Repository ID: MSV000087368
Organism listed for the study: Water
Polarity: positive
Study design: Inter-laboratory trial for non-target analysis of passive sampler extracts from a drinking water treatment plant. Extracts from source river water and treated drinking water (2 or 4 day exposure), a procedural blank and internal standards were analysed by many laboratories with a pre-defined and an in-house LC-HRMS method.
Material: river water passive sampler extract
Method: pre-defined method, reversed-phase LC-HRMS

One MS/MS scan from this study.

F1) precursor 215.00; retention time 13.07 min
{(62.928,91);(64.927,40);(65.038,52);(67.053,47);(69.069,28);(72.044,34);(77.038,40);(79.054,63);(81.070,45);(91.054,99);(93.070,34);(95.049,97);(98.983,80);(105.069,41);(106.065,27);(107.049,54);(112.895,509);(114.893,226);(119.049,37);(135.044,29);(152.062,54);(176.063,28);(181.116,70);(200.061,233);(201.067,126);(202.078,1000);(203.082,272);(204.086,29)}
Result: Likely inorganic or metal-containing ion. This scan alone may not settle the call. (p = 0.78)
